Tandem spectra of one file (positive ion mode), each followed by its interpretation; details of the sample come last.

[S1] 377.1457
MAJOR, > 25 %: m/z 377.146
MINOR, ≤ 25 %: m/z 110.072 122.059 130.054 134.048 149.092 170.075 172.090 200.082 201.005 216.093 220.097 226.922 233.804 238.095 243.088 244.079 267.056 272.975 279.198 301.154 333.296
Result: Tentatively Riboflavin, Cc1cc2nc3c(=O)[nH]c(=O)nc-3n(CC(O)C(O)C(O)CO)c2cc1C (C17H20N4O6, [M+H]+). Likely class: Pteridines and derivatives. RT 140 s.
Fragment ions: 110.072 C5H8N3+ | 149.092 C5H13N2O3+ | 200.082 C11H10N3O+ | 220.097 C12H14NO3+ | 243.088 C12H11N4O2+ | 244.079 C8H12N4O5+• | 377.146 C17H21N4O6+ (precursor)
Ranked candidates for C17H20N4O6 [M+H]+: Riboflavin, Cc1cc2nc3c(=O)[nH]c(=O)nc-3n(CC(O)C(O)C(O)CO)c2cc1C (0.56) | Cc1ccc2c(nc3c(=O)[nH]c(=O)nc-3n2CC(O)C(O)C(O)CO)c1C (0.14) | Cc1cc2nc3[nH]c(=O)n(CC(O)C(O)C(O)CO)c(=O)c3nc2cc1C (0.03) | not listed (0.27)

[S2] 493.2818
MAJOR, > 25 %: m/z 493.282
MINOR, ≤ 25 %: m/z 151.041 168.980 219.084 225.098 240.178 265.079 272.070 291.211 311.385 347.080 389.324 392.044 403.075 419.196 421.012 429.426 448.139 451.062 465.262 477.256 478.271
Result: The ion is C28H37N4O4+. A better scan would help confirm this. RT 148 s.

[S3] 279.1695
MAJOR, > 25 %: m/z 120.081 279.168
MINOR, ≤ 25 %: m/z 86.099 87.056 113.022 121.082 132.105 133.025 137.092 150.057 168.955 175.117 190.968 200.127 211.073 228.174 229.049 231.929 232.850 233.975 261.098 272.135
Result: Tentatively H-Leu-Phe-OH, CC(C)CC(N)C(=O)NC(Cc1ccccc1)C(=O)O or a related isomer (C15H22N2O3, [M+H]+). Likely class: Carboxylic acids and derivatives. A better scan would help confirm this. RT 151 s.
Fragment ions: 87.056 C3H7N2O+ | 120.081 C8H10N+ | 279.168 C15H23N2O3+ (precursor)
Ranked candidates for C15H22N2O3 [M+H]+: H-Leu-Phe-OH, CC(C)CC(N)C(=O)NC(Cc1ccccc1)C(=O)O (0.19) | H-Ile-Phe, CCC(C)C(N)C(=O)NC(Cc1ccccc1)C(=O)O (0.05) | not listed (0.76)

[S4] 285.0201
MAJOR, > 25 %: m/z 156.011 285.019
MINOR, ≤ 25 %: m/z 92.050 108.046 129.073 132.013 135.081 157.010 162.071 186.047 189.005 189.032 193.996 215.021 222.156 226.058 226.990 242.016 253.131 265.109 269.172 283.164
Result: Tentatively Sulfachloropyridazine, Nc1ccc(S(=O)(=O)Nc2ccc(Cl)nn2)cc1 (C10H9ClN4O2S, [M+H]+). Likely class: Benzene and substituted derivatives. RT 152 s.
Fragment ions: 92.050 C6H6N+ | 156.011 C6H6NO2S+ | 285.019 C10H10ClN4O2S+ (precursor)
Ranked candidates for C10H9ClN4O2S [M+H]+: Sulfachloropyridazine, Nc1ccc(S(=O)(=O)Nc2ccc(Cl)nn2)cc1 (0.56) | Sulfaclozine, Nc1ccc(S(=O)(=O)Nc2cncc(Cl)n2)cc1 (0.28) | not listed (0.16)

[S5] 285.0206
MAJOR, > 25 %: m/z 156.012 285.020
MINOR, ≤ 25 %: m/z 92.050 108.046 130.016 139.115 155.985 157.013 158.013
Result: [M+H]+ of C10H9ClN4O2S, probably Sulfachloropyridazine, Nc1ccc(S(=O)(=O)Nc2ccc(Cl)nn2)cc1. RT 153 s.
Fragment ions: 92.050 C6H6N+ from *c1ccc(N)cc1 | 156.012 C6H6NO2S+ from *S(=O)(=O)c1ccc(N)cc1 | 285.020 C10H10ClN4O2S+ (precursor)
Ranked candidates for C10H9ClN4O2S [M+H]+: Sulfachloropyridazine, Nc1ccc(S(=O)(=O)Nc2ccc(Cl)nn2)cc1 (0.88) | Sulfaclozine, Nc1ccc(S(=O)(=O)Nc2cncc(Cl)n2)cc1 (0.04) | not listed (0.08)

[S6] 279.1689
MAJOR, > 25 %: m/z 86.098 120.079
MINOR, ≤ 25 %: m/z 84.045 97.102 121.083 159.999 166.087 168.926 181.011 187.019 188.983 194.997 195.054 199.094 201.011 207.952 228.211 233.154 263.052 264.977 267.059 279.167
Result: Low-mass fragments fit 97.102 C7H13+, 84.045 C4H6NO+. RT 153 s.

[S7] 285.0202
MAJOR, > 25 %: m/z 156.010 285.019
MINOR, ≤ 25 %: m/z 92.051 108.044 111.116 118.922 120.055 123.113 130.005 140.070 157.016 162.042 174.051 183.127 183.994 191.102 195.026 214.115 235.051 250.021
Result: [M+H]+ of C10H9ClN4O2S, probably Sulfachloropyridazine, Nc1ccc(S(=O)(=O)Nc2ccc(Cl)nn2)cc1. Likely class: Benzene and substituted derivatives. RT 154 s.
Fragment ions: 108.044 C6H6NO+ | 156.010 C4H4N4OS+• | 285.019 C10H10ClN4O2S+ (precursor)
Ranked candidates for C10H9ClN4O2S [M+H]+: Sulfachloropyridazine, Nc1ccc(S(=O)(=O)Nc2ccc(Cl)nn2)cc1 (0.73) | Sulfaclozine, Nc1ccc(S(=O)(=O)Nc2cncc(Cl)n2)cc1 (0.09) | not listed (0.18)

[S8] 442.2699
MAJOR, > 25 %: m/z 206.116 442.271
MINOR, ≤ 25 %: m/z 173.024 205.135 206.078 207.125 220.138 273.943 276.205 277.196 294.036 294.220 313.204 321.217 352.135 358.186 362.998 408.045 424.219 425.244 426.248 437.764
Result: Ion formula probably C25H36N3O4+. RT 154 s.

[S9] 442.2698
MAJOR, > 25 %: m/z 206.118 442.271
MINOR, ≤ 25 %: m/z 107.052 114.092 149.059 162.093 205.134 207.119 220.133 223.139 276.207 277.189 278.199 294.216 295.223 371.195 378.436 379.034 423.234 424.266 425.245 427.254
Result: Likely formula C25H35N3O4 ([M+H]+, ion C25H36N3O4+). Likely class: Phenols. RT 155 s.
Fragment ions: 205.134 C12H17N2O+ | 206.118 C12H16NO2+ | 220.133 C13H18NO2+ | 276.207 C16H26N3O+ | 371.195 C21H27N2O4+ loss of C4H9N | 425.245 C25H33N2O4+ loss of NH3 | 442.271 C25H36N3O4+ (precursor)
Ranked candidates for C25H35N3O4 [M+H]+: NCCCCN(CCCNC(=O)CCc1ccc(O)cc1)C(=O)CCc1ccc(O)cc1 (in silico) (0.11) | O=C(CCc1ccc(O)cc1)NCCCCNCCCNC(=O)CCc1ccc(O)cc1 (in silico) (0.05) | not listed (0.84)

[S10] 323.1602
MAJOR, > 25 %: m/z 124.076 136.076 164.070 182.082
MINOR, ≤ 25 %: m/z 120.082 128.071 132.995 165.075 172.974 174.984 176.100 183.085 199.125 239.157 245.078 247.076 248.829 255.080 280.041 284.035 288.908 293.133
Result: Likely formula C16H22N2O5 ([M+H]+, ion C16H23N2O5+). RT 158 s.
Fragment ions: 120.082 C8H10N+ | 124.076 C7H10NO+ | 128.071 C6H10NO2+ | 136.076 C8H10NO+ | 164.070 C9H10NO2+ | 182.082 C9H12NO3+

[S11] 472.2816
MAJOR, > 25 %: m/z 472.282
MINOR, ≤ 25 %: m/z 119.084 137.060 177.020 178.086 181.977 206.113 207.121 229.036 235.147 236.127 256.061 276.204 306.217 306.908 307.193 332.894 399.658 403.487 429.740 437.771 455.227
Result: Ion formula probably C26H38N3O5+. A better scan would help confirm this. RT 160 s.

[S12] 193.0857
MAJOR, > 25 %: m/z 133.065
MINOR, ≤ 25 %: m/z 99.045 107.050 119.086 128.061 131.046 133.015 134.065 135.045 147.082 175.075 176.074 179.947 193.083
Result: Likely formula C11H12O3 ([M+H]+, ion C11H13O3+). A better scan would help confirm this. RT 167 s.
Fragment ions: 133.065 C9H9O+ loss of C2H4O2 | 135.045 C8H7O2+ loss of C3H6O | 175.075 C11H11O2+ loss of H2O

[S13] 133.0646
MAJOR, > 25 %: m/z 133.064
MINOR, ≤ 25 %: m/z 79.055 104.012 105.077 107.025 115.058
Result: Ion formula probably C9H9O+. RT 167 s.

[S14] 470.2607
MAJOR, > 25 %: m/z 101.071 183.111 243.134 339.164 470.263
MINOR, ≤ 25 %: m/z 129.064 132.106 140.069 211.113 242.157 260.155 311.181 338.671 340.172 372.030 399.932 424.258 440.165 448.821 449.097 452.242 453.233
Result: Ion formula probably C21H36N5O7+. A better scan would help confirm this. RT 168 s.
Fragment ions: 101.071 C4H9N2O+ | 183.111 C7H13N5O+• | 243.134 C11H19N2O4+ | 311.181 C12H27N2O7+ | 453.233 C21H33N4O7+ loss of NH3 | 470.263 C21H36N5O7+ (precursor)

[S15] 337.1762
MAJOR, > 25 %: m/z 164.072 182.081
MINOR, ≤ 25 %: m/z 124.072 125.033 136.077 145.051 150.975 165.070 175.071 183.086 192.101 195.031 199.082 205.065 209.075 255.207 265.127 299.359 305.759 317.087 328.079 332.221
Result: Ion formula probably C17H25N2O5+. A better scan would help confirm this. RT 176 s.

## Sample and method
Source: Homo sapiens
Mass spectrometer: impact
Study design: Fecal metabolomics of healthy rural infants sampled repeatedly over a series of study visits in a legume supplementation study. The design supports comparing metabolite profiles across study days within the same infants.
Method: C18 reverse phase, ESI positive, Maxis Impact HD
Clinical group: healthy
Material: feces
Extract: ethanol-water (9:1)
Time: day 12
Project: Malawi Legume Study
